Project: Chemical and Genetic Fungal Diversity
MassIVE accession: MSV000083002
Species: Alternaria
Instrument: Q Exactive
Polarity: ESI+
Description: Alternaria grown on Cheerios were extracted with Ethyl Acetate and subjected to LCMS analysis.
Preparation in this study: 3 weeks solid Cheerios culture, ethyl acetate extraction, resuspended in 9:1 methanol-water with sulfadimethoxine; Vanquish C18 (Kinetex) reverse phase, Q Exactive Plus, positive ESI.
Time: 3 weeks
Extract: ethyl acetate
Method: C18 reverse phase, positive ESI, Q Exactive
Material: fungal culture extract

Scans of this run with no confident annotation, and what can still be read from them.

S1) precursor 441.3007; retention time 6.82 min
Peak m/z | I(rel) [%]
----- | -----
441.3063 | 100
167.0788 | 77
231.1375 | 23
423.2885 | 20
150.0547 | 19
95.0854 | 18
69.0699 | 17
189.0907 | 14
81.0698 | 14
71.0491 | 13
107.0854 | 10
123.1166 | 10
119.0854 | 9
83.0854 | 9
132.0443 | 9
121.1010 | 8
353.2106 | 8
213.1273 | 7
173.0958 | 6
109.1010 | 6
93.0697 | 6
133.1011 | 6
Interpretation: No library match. Formula: undetermined. By mass alone: 133.1011 C10H13+, 123.1166 C9H15+, 121.1010 C9H13+, 119.0854 C9H11+, 109.1010 C8H13+, 107.0854 C8H11+, 95.0854 C7H11+, 93.0697 C7H9+, 83.0854 C6H11+, 81.0698 C6H9+, 71.0491 C4H7O+, 69.0699 C5H9+.

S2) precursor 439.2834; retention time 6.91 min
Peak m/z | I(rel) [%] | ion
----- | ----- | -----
95.0853 | 100 | C7H11+
71.0491 | 18 | C4H7O+
257.1165 | 17 | C16H17O3+
203.1064 | 11 | C13H15O2+
67.0542 | 9 | C5H7+
179.1423 | 9 | C12H19O+
69.0698 | 7 | C5H9+
81.0698 | 7 | C6H9+
411.2989 | 6 | 
83.0854 | 6 | C6H11+
165.1634 | 6 | C12H21+
109.1010 | 5 | C8H13+
351.2019 | 5 | 
93.0697 | 5 | C7H9+
421.2831 | 5 | 
123.1165 | 5 | C9H15+
107.0853 | 4 | C8H11+
96.0886 | 4 | 
267.1739 | 4 | C19H23O+
173.0957 | 4 | 
121.1009 | 4 | 
321.1840 | 3 | 
Interpretation: Likely formula C28H38O4 ([M+H]+, ion C28H39O4+).

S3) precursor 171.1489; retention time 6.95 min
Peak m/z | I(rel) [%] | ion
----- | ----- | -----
171.1488 | 100 | C9H19N2O+ (precursor)
89.0708 | 58 | C3H9N2O+ loss of C6H10
72.0443 | 27 | C3H6NO+ loss of C6H13N
83.0853 | 8 | C6H11+ loss of C3H8N2O
100.1120 | 7 | C6H14N+ loss of C3H5NO
130.0496 | 6 | 
109.1010 | 5 | C8H13+ loss of CH6N2O
84.0442 | 4 | C4H6NO+ loss of C5H13N
102.0547 | 3 | 
148.9765 | 3 | 
153.0906 | 3 | 
55.0544 | 3 | C4H7+
67.0542 | 3 | C5H7+
107.0854 | 2 | 
143.0853 | 2 | 
111.0803 | 2 | 
93.0696 | 2 | 
135.0802 | 2 | 
69.0699 | 1 | 
55.0181 | 1 | 
130.9662 | 1 | 
129.0696 | 1 | 
Interpretation: Tentatively 3-Cyclohexyl-1,1-dimethylurea, CN(C)C(=O)NC1CCCCC1 (C9H18N2O, [M+H]+).
Ranked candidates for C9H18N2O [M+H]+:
63% 3-Cyclohexyl-1,1-dimethylurea, CN(C)C(=O)NC1CCCCC1
37% not listed

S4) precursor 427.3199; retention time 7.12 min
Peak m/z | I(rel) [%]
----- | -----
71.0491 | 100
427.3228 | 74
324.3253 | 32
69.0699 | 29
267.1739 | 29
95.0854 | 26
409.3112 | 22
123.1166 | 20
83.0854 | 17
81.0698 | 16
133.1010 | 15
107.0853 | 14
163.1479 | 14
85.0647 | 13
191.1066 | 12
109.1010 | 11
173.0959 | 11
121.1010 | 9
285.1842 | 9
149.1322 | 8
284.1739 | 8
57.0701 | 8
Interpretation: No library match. Formula: undetermined. By mass alone: 163.1479 C12H19+, 149.1322 C11H17+, 133.1010 C10H13+, 123.1166 C9H15+, 121.1010 C9H13+, 109.1010 C8H13+, 107.0853 C8H11+, 95.0854 C7H11+, 85.0647 C5H9O+, 83.0854 C6H11+, 81.0698 C6H9+, 71.0491 C4H7O+, 69.0699 C5H9+, 57.0701 C4H9+.

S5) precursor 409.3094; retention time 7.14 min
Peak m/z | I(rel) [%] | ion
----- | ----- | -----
409.3092 | 100 | C28H41O2+ (precursor)
362.2357 | 55 | 
69.0699 | 51 | C5H9+
71.0491 | 42 | C4H7O+
363.2385 | 28 | 
81.0698 | 24 | C6H9+
83.0854 | 23 | C6H11+
95.0853 | 21 | C7H11+
391.2992 | 20 | C28H39O+ loss of H2O
284.1763 | 18 | C19H24O2+•
107.0854 | 15 | C8H11+
267.1740 | 14 | C19H23O+
109.1010 | 13 | C8H13+
121.1010 | 13 | C9H13+
173.0960 | 12 | C12H13O+
145.1008 | 12 | C11H13+
147.1166 | 12 | C11H15+
350.2355 | 12 | 
133.1010 | 11 | C10H13+
211.1477 | 11 | C16H19+
285.1835 | 11 | C19H25O2+
381.3147 | 11 | C27H41O+ loss of CO
Interpretation: Best ion formula, uncertain: C28H41O2+.

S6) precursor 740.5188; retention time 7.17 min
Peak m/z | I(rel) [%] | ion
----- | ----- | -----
306.2785 | 100 | C20H36NO+
337.2730 | 33 | C21H37O3+
307.2819 | 13 | 
599.5019 | 12 | C39H67O4+
81.0698 | 10 | C6H9+
95.0854 | 8 | C7H11+
67.0543 | 7 | C5H7+
338.2765 | 5 | 
69.0698 | 4 | C5H9+
109.1010 | 4 | 
600.5056 | 3 | 
83.0854 | 3 | 
123.1167 | 3 | 
121.1010 | 3 | 
55.0545 | 2 | 
107.0853 | 2 | 
93.0697 | 2 | 
97.1011 | 2 | 
Interpretation: Likely formula C41H74NO8P ([M+H]+, ion C41H75NO8P+). Class: Glycerophospholipids.
Ranked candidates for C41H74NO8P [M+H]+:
30% LNAPE 18:2/N-18:2, CCCCCC=CCC=CCCCCCCCC(=O)NCCOP(=O)(O)OCC(O)COC(=O)CCCCCCCC=CCC=CCCCCC
70% not listed

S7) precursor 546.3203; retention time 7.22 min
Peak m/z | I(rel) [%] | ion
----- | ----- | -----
135.1166 | 100 | C10H15+
107.0490 | 39 | C7H7O+
89.0595 | 37 | 
528.3101 | 32 | C34H42NO4+ loss of H2O
281.2257 | 29 | C21H29+
133.0858 | 29 | 
321.2203 | 22 | C23H29O+
422.2677 | 22 | C27H36NO3+
147.1165 | 21 | C11H15+
173.1322 | 21 | C13H17+
546.3215 | 18 | C34H44NO5+ (precursor)
121.0646 | 15 | C8H9O+
109.1010 | 14 | C8H13+
175.1479 | 13 | C13H19+
291.2319 | 13 | C19H31O2+
71.0855 | 12 | C5H11+
511.2835 | 11 | C34H39O4+ loss of H2O + NH3
323.2362 | 11 | C23H31O+
119.0853 | 11 | C9H11+
165.0907 | 11 | C10H13O2+
295.2408 | 10 | C22H31+
293.2256 | 10 | C22H29+
Interpretation: Likely formula C34H43NO5 ([M+H]+, ion C34H44NO5+).

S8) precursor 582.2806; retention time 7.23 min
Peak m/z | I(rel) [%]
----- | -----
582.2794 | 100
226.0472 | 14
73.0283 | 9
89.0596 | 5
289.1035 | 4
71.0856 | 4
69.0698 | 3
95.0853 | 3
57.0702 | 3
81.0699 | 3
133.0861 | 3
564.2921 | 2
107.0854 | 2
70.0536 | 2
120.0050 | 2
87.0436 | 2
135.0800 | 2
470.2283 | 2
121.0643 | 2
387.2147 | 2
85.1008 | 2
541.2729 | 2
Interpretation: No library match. Formula candidates: C29H45NO9P+ 0.13. By mass alone: 135.0800 C9H11O+, 133.0861 C6H13O3+, 121.0643 C8H9O+, 107.0854 C8H11+, 95.0853 C7H11+, 89.0596 C4H9O2+, 87.0436 C4H7O2+, 85.1008 C6H13+, 81.0699 C6H9+, 73.0283 C3H5O2+, 71.0856 C5H11+, 69.0698 C5H9+, 57.0702 C4H9+. Commonly read as 133.0861 (polyethylene glycol unit), 89.0596 (polyethylene glycol unit), though other structures fit.

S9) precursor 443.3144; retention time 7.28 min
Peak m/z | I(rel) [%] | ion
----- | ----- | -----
69.0699 | 100 | C5H9+
182.0810 | 85 | 
136.0755 | 80 | 
165.0544 | 50 | C9H9O3+
425.3061 | 48 | 
193.0835 | 42 | 
83.0854 | 40 | C6H11+
95.0854 | 34 | C7H11+
81.0698 | 33 | C6H9+
107.0854 | 29 | C8H11+
123.1167 | 25 | C9H15+
163.1479 | 23 | C12H19+
150.0548 | 23 | 
71.0491 | 23 | C4H7O+
407.2950 | 22 | C28H39O2+ loss of 2 H2O
57.0701 | 22 | C4H9+
121.1011 | 21 | C9H13+
93.0697 | 21 | C7H9+
109.1010 | 20 | C8H13+
194.1172 | 17 | 
133.1011 | 16 | C10H13+
400.1844 | 15 | 
Interpretation: Likely formula C28H42O4 ([M+H]+, ion C28H43O4+). A better scan would help confirm this.

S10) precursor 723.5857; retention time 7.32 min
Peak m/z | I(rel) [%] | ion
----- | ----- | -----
102.0912 | 100 | C5H12NO+
340.3202 | 49 | C21H42NO2+
723.5873 | 46 | C42H79N2O7+ (precursor)
283.2627 | 17 | C18H35O2+
123.1166 | 13 | C9H15+
306.2783 | 10 | C20H36NO+
302.1958 | 8 | C15H28NO5+
128.1068 | 7 | C7H14NO+
84.0807 | 7 | C5H10N+
307.2813 | 6 | 
341.3233 | 6 | 
81.0698 | 5 | C6H9+
184.1693 | 5 | C11H22NO+
103.0944 | 3 | 
95.0853 | 3 | 
366.3350 | 2 | 
89.0596 | 2 | 
Interpretation: Best ion formula, uncertain: C42H79N2O7+.

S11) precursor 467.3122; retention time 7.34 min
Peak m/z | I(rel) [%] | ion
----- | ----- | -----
71.0491 | 100 | C4H7O+
425.3040 | 73 | C28H41O3+ loss of H3NaO
467.3135 | 47 | C28H44NaO4+ (precursor)
426.3075 | 45 | 
189.0907 | 25 | C12H13O2+
121.1010 | 25 | C9H13+
139.1115 | 24 | C9H15O+
95.0854 | 21 | C7H11+
123.1166 | 19 | C9H15+
285.1844 | 18 | C19H25O2+
109.1010 | 16 | C8H13+
133.1010 | 14 | C10H13+
69.0699 | 11 | C5H9+
283.1688 | 11 | C19H23O2+
427.3166 | 11 | 
269.1896 | 10 | C19H25O+
81.0698 | 10 | C6H9+
107.0854 | 10 | C8H11+
211.1476 | 9 | C16H19+
407.2932 | 8 | C28H39O2+ loss of H5NaO2
147.1165 | 8 | C11H15+
83.0854 | 7 | C6H11+
Interpretation: Best ion formula, uncertain: C28H44NaO4+.

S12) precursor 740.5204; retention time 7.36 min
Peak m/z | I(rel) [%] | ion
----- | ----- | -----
306.2786 | 100 | C20H36NO+
337.2731 | 33 | C21H37O3+
307.2820 | 13 | 
81.0698 | 11 | C6H9+
599.5018 | 11 | C39H67O4+
95.0854 | 8 | C7H11+
67.0543 | 8 | C5H7+
69.0699 | 5 | C5H9+
109.1011 | 4 | C8H13+
338.2769 | 4 | 
83.0854 | 4 | C6H11+
116.1068 | 3 | 
600.5057 | 3 | 
123.1167 | 3 | 
93.0698 | 3 | 
55.0545 | 2 | 
107.0855 | 2 | 
121.1011 | 2 | 
97.1011 | 2 | 
135.1165 | 2 | 
133.1011 | 2 | 
Interpretation: Likely formula C41H74NO8P ([M+H]+, ion C41H75NO8P+).
Ranked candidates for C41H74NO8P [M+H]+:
30% LNAPE 18:2/N-18:2, CCCCCC=CCC=CCCCCCCCC(=O)NCCOP(=O)(O)OCC(O)COC(=O)CCCCCCCC=CCC=CCCCCC
70% not listed

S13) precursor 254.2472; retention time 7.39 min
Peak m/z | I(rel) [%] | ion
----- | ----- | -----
254.2473 | 100 | C16H32NO+ (precursor)
83.0854 | 39 | C6H11+
219.2104 | 32 | C16H27+ loss of H2O + NH3
69.0699 | 30 | C5H9+
97.1011 | 29 | C7H13+
237.2207 | 29 | C16H29O+ loss of NH3
57.0701 | 21 | C4H9+
81.0698 | 21 | C6H9+
95.0853 | 21 | C7H11+
135.1167 | 17 | C10H15+
121.1010 | 13 | C9H13+
109.1007 | 13 | C8H13+
149.1325 | 12 | 
71.0856 | 12 | C5H11+
111.0803 | 12 | C7H11O+
111.1168 | 12 | C8H15+
114.0911 | 11 | C6H12NO+
107.0853 | 10 | C8H11+
97.0645 | 10 | C6H9O+
123.1166 | 10 | C9H15+
100.0754 | 10 | C5H10NO+
163.1478 | 9 | 
Interpretation: Likely formula C16H31NO ([M+H]+, ion C16H32NO+). Class: Fatty Acyls.

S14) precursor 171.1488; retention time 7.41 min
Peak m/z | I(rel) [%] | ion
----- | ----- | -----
171.1488 | 100 | C9H19N2O+ (precursor)
89.0708 | 54 | C3H9N2O+ loss of C6H10
72.0443 | 26 | C3H6NO+ loss of C6H13N
83.0854 | 8 | C6H11+ loss of C3H8N2O
109.1011 | 6 | C8H13+ loss of CH6N2O
100.1120 | 6 | C6H14N+ loss of C3H5NO
130.0497 | 5 | 
84.0442 | 3 | C4H6NO+ loss of C5H13N
67.0542 | 3 | C5H7+
55.0545 | 3 | C4H7+
153.0909 | 2 | 
107.0856 | 2 | C8H11+ loss of CH8N2O
111.0805 | 2 | 
125.0961 | 2 | 
143.0854 | 2 | 
148.9770 | 1 | 
69.0698 | 1 | 
135.0800 | 1 | 
88.9525 | 1 | 
155.1062 | 1 | 
Interpretation: Tentatively 3-Cyclohexyl-1,1-dimethylurea, CN(C)C(=O)NC1CCCCC1 (C9H18N2O, [M+H]+).
Ranked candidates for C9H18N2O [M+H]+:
64% 3-Cyclohexyl-1,1-dimethylurea, CN(C)C(=O)NC1CCCCC1
36% not listed

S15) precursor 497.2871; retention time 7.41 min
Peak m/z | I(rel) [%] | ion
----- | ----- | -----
497.2867 | 100 | C28H42NaO6+ (precursor)
327.2159 | 36 | C18H31O5+
479.2757 | 32 | C28H40NaO5+ loss of H2O
481.2784 | 19 | 
184.1694 | 17 | 
81.0697 | 7 | C6H9+
241.1433 | 6 | C13H21O4+
155.0699 | 6 | C8H11O3+
69.0698 | 6 | C5H9+
480.2804 | 5 | 
461.2643 | 5 | 
184.0744 | 4 | 
456.1661 | 4 | 
83.0853 | 4 | C6H11+
371.2185 | 3 | C21H32NaO4+
109.1010 | 3 | C8H13+
393.2054 | 3 | 
336.1318 | 3 | 
104.1069 | 3 | 
89.0596 | 3 | 
71.0856 | 3 | C5H11+
95.0854 | 3 | C7H11+
Interpretation: Best ion formula, uncertain: C28H42NaO6+. A better scan would help confirm this.

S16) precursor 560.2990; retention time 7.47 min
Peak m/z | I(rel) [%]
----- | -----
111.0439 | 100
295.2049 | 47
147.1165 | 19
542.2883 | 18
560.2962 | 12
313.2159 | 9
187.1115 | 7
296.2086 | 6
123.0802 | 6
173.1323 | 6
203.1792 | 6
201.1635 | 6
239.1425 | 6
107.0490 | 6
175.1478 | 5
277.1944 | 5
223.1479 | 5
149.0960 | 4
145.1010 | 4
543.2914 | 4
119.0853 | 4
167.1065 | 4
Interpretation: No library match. Formula candidates: C34H42NO6+ 0.63; C26H46N3O8S+ 0.35. If C34H42NO6+: assigned ions: 542.2883 C34H40NO5+, 313.2159 C21H29O2+, 295.2049 C21H27O+, 277.1944 C21H25+, 239.1425 C17H19O+, 223.1479 C17H19+, 203.1792 C15H23+, 201.1635 C15H21+, 187.1115 C13H15O+, 175.1478 C13H19+, 173.1323 C13H17+, 149.0960 C10H13O+, 147.1165 C11H15+, 145.1010 C11H13+, 123.0802 C8H11O+, 111.0439 C6H7O2+, 107.0490 C7H7O+. Precursor loses H2O to 542.2883.

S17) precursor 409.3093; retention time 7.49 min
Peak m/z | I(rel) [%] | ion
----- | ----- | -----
173.0958 | 100 | C12H13O+
409.3095 | 75 | C28H41O2+ (precursor)
71.0855 | 71 | C5H11+
69.0699 | 15 | C5H9+
391.2988 | 10 | C28H39O+ loss of H2O
81.0697 | 8 | C6H9+
95.0853 | 7 | C7H11+
174.0991 | 7 | 
83.0854 | 7 | C6H11+
107.0854 | 7 | C8H11+
171.0802 | 6 | C12H11O+
109.1010 | 6 | C8H13+
213.1270 | 5 | C15H17O+
145.1011 | 5 | C11H13+
123.1166 | 5 | C9H15+
335.1658 | 5 | 
187.1113 | 4 | C13H15O+
267.1736 | 4 | C19H23O+
93.0697 | 4 | 
121.1010 | 4 | 
99.0803 | 4 | 
135.1166 | 3 | 
Interpretation: Composition C28H41O2+; not identified further. A better scan would help confirm this.

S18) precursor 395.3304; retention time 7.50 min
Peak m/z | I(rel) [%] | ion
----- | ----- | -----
69.0698 | 100 | C5H9+
374.2567 | 88 | 
395.3300 | 60 | C28H43O+ (precursor)
374.7587 | 50 | 
83.0854 | 41 | C6H11+
377.3204 | 41 | C28H41+ loss of H2O
81.0698 | 40 | C6H9+
149.0119 | 37 | 
95.0854 | 37 | C7H11+
57.0701 | 33 | C4H9+
243.1425 | 28 | 
211.1479 | 27 | C16H19+
89.0595 | 27 | 
109.1010 | 24 | C8H13+
112.0279 | 23 | 
195.1225 | 23 | 
67.0542 | 21 | C5H7+
199.1478 | 21 | C15H19+
251.1788 | 18 | C19H23+
197.1189 | 18 | 
97.1010 | 17 | C7H13+
319.1939 | 17 | 
Interpretation: Best ion formula, uncertain: C28H43O+.

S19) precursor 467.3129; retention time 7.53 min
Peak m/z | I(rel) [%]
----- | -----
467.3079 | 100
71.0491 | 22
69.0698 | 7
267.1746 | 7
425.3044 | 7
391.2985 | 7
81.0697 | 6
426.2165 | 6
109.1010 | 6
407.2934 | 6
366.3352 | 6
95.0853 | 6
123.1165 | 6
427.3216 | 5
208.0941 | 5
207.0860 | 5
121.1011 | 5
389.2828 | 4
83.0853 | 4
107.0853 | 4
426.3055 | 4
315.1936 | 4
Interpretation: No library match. Formula: undetermined. By mass alone: 123.1165 C9H15+, 121.1011 C9H13+, 109.1010 C8H13+, 107.0853 C8H11+, 95.0853 C7H11+, 83.0853 C6H11+, 81.0697 C6H9+, 71.0491 C4H7O+, 69.0698 C5H9+.

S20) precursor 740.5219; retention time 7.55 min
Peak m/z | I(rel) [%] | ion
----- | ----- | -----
306.2786 | 100 | C20H36NO+
337.2730 | 32 | C21H37O3+
307.2820 | 14 | 
599.5024 | 11 | C39H67O4+
81.0698 | 10 | C6H9+
95.0854 | 8 | C7H11+
67.0543 | 7 | C5H7+
740.5277 | 5 | C41H75NO8P+ (precursor)
69.0699 | 5 | C5H9+
338.2764 | 5 | 
109.1011 | 4 | C8H13+
116.1068 | 4 | 
83.0854 | 3 | 
600.5056 | 3 | 
123.1166 | 3 | 
93.0698 | 3 | 
107.0855 | 2 | 
121.1010 | 2 | 
Interpretation: Likely formula C41H74NO8P ([M+H]+, ion C41H75NO8P+).
Ranked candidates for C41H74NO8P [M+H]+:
30% LNAPE 18:2/N-18:2, CCCCCC=CCC=CCCCCCCCC(=O)NCCOP(=O)(O)OCC(O)COC(=O)CCCCCCCC=CCC=CCCCCC
70% not listed

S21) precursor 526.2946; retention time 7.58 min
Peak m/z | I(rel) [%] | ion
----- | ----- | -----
526.2942 | 100 | C34H40NO4+ (precursor)
295.2412 | 90 | C22H31+
418.2004 | 61 | C26H28NO4+
185.1322 | 56 | C14H17+
321.2206 | 37 | C23H29O+
89.0595 | 30 | 
171.1164 | 24 | C13H15+
293.2261 | 24 | C22H29+
133.0856 | 24 | 
279.2097 | 20 | C21H27+
294.2334 | 20 | C22H30+•
173.1321 | 19 | C13H17+
123.1166 | 17 | C9H15+
147.1165 | 17 | C11H15+
327.2010 | 16 | 
133.1009 | 15 | C10H13+
135.1166 | 13 | C10H15+
81.0698 | 13 | C6H9+
296.2457 | 13 | 
107.0490 | 12 | C7H7O+
69.0699 | 12 | C5H9+
156.1381 | 11 | C9H18NO+
Interpretation: Best ion formula, uncertain: C34H40NO4+. A better scan would help confirm this.

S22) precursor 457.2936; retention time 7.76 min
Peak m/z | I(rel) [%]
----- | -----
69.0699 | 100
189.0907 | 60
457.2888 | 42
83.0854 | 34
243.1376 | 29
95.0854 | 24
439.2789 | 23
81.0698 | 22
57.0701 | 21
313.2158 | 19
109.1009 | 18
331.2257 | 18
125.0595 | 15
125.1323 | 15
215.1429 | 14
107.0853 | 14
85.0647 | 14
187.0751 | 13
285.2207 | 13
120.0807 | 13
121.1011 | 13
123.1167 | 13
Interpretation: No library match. Formula candidates: C28H41O5+ 0.87. If C28H41O5+: main product ions: 331.2257 C21H31O3+, 313.2158 C21H29O2+, 285.2207 C20H29O+, 243.1376 C16H19O2+, 215.1429 C15H19O+, 189.0907 C12H13O2+, 187.0751 C12H11O2+, 125.1323 C9H17+, 125.0595 C7H9O2+, 123.1167 C9H15+, 121.1011 C9H13+, 109.1009 C8H13+, 107.0853 C8H11+, 95.0854 C7H11+, 85.0647 C5H9O+, 83.0854 C6H11+, 81.0698 C6H9+, 69.0699 C5H9+, 57.0701 C4H9+.
